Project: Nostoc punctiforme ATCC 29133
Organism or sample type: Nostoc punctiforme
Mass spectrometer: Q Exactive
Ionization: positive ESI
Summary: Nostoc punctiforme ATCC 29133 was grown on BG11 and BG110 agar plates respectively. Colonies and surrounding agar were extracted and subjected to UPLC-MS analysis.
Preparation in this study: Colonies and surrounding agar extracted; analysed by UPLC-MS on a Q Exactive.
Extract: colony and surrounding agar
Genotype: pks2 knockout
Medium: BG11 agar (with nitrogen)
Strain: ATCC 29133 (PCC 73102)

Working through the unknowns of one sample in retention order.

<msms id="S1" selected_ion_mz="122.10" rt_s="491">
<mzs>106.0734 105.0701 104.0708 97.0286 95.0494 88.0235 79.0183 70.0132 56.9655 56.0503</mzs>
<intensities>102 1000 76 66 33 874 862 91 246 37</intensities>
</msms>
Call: Not annotated.

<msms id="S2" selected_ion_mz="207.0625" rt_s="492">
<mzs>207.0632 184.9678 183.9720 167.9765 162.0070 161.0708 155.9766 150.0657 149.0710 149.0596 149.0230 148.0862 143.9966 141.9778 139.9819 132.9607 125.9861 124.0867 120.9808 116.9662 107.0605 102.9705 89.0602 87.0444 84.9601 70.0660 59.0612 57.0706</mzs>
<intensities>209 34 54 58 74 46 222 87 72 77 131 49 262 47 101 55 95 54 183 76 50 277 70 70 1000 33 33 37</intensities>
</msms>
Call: Fragments with one fitting formula: 149.0710 C8H9N2O+, 89.0602 C4H9O2+, 87.0444 C4H7O2+.

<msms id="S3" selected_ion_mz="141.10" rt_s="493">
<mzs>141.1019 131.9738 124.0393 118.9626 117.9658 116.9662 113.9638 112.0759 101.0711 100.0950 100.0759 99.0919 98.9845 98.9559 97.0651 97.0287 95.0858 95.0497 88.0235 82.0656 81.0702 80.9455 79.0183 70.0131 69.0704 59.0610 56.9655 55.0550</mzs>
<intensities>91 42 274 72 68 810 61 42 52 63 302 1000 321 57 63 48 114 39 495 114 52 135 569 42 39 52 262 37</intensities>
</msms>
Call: Fragments with one fitting formula: 99.0919 C5H11N2+, 59.0610 C2H7N2+.

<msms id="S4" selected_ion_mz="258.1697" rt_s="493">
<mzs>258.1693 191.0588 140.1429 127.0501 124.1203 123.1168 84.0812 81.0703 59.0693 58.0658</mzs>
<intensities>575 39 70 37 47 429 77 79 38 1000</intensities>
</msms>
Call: Fragments with one fitting formula: 123.1168 C9H15+, 84.0812 C5H10N+, 81.0703 C6H9+.

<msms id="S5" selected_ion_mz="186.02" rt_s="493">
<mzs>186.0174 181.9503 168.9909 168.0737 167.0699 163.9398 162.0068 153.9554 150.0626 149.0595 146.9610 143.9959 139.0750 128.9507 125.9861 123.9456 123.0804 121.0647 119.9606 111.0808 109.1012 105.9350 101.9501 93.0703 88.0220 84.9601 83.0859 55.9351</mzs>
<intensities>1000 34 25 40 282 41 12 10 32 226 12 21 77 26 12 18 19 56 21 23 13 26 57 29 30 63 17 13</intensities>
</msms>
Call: Unknown.

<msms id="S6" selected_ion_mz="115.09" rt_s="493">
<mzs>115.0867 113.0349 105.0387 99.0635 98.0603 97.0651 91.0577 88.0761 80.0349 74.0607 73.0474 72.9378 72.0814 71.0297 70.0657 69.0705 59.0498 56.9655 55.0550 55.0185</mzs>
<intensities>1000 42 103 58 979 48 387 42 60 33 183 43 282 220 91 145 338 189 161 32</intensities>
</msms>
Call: Unassigned.

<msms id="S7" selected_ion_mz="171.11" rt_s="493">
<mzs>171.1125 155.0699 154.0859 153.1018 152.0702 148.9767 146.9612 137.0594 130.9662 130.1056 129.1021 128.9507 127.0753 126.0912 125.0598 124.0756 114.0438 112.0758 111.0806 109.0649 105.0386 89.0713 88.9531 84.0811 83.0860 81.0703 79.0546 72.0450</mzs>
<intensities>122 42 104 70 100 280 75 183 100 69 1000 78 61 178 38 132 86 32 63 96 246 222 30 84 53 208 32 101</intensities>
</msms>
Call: Fragments with one fitting formula: 129.1021 C6H13N2O+, 89.0713 C3H9N2O+.

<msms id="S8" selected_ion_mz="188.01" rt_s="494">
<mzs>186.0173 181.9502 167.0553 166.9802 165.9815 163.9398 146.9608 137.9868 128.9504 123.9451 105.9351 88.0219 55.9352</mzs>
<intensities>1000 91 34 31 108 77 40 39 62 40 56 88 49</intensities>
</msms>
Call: Reads as inorganic or metal-containing ion. (p = 0.80)

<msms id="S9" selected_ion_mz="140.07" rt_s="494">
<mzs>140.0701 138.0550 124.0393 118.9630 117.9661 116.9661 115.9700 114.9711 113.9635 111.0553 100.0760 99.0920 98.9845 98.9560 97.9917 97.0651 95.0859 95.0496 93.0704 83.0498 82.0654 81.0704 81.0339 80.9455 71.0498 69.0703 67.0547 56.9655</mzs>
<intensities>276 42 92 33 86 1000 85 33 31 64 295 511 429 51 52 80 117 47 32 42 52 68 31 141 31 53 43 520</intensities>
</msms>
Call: Fragments with one fitting formula: 124.0393 C6H6NO2+, 111.0553 C5H7N2O+, 100.0760 C5H10NO+, 97.0651 C6H9O+, 82.0654 C5H8N+, 81.0704 C6H9+, 69.0703 C5H9+.

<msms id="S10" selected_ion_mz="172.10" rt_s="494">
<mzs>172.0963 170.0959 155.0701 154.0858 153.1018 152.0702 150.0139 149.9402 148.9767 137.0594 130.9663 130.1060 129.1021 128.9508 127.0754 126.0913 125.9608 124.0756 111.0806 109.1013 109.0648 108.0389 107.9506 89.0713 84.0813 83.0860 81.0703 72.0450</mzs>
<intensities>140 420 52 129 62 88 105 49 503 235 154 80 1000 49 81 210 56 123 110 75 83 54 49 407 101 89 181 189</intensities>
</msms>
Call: Fragments with one fitting formula: 109.1013 C8H13+.

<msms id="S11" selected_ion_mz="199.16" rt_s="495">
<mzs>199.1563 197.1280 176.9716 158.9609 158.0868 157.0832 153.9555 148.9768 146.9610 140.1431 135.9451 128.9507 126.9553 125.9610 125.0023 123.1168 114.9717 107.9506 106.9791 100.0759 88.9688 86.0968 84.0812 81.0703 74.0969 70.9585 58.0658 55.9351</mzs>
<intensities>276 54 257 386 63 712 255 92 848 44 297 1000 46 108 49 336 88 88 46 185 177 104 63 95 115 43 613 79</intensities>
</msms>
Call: Unknown.

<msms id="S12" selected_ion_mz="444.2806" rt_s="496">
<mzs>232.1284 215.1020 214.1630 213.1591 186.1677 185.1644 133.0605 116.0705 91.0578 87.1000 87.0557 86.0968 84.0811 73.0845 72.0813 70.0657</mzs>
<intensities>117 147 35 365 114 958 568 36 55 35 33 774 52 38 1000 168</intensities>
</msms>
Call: Fragments with one fitting formula: 86.0968 C5H12N+, 84.0811 C5H10N+, 72.0813 C4H10N+, 70.0657 C4H8N+. Often a marker: 86.0968 (leucine or isoleucine immonium), 70.0657 (proline immonium); isomers are possible.

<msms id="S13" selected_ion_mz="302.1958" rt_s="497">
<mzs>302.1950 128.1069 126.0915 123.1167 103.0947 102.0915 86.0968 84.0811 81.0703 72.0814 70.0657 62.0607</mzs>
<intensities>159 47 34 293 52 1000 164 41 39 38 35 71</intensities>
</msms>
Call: Fragments with one fitting formula: 123.1167 C9H15+, 102.0915 C5H12NO+, 86.0968 C5H12N+, 62.0607 C2H8NO+. Often a marker: 86.0968 (leucine or isoleucine immonium); isomers are possible.

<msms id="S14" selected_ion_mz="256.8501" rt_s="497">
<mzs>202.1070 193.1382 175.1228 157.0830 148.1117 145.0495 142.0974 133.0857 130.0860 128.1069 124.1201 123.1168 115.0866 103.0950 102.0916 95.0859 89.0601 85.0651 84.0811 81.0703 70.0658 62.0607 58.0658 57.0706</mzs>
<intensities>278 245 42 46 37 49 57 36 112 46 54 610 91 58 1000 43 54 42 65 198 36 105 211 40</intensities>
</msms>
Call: Not annotated.

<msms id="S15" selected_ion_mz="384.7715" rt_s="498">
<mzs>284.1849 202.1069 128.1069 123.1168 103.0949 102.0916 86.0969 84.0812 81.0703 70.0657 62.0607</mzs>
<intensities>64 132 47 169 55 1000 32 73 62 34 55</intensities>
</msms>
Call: Fragments with one fitting formula: 123.1168 C9H15+, 102.0916 C5H12NO+, 84.0812 C5H10N+, 81.0703 C6H9+, 62.0607 C2H8NO+.

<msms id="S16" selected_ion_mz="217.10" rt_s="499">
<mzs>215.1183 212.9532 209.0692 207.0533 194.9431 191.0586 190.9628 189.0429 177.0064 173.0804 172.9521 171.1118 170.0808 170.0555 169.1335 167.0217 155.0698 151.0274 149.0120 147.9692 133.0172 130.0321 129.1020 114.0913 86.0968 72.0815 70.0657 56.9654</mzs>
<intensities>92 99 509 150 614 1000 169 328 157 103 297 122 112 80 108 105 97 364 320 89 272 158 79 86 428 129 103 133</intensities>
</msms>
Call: Fragments with one fitting formula: 169.1335 C9H17N2O+, 114.0913 C6H12NO+, 86.0968 C5H12N+, 72.0815 C4H10N+, 70.0657 C4H8N+. Often a marker: 86.0968 (leucine or isoleucine immonium); isomers are possible.

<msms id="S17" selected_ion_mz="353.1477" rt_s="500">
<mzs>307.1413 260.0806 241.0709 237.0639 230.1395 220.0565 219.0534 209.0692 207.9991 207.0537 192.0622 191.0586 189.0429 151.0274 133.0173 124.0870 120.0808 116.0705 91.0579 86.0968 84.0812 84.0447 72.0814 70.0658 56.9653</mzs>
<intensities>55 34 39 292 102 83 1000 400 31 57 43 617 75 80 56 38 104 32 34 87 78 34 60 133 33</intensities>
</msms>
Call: Fragments with one fitting formula: 120.0808 C8H10N+, 86.0968 C5H12N+, 84.0812 C5H10N+, 72.0814 C4H10N+, 70.0658 C4H8N+.

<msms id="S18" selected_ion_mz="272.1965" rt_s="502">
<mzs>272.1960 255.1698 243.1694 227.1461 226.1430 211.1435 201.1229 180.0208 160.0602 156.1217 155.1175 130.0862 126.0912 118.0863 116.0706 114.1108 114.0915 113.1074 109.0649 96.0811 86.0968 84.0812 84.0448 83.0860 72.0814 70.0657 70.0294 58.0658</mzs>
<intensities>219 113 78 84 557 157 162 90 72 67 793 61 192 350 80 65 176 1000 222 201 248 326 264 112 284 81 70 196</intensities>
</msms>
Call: Fragments with one fitting formula: 130.0862 C6H12NO2+, 126.0912 C7H12NO+, 118.0863 C5H12NO2+, 116.0706 C5H10NO2+, 114.0915 C6H12NO+, 113.1074 C6H13N2+, 109.0649 C7H9O+, 96.0811 C6H10N+, 86.0968 C5H12N+, 84.0812 C5H10N+, 84.0448 C4H6NO+, 83.0860 C6H11+, 72.0814 C4H10N+, 70.0657 C4H8N+, 70.0294 C3H4NO+. Often a marker: 86.0968 (leucine or isoleucine immonium), 84.0812 (lysine or pipecolate immonium), 84.0448 (glutamate or glutamine fragment); isomers are possible.

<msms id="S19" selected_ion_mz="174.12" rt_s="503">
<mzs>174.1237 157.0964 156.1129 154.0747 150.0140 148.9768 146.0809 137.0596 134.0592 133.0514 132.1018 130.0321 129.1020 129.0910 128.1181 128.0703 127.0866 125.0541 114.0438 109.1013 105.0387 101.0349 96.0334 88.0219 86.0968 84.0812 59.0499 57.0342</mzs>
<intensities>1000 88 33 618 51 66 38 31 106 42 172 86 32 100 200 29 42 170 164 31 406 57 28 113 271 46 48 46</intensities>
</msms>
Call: Unknown.
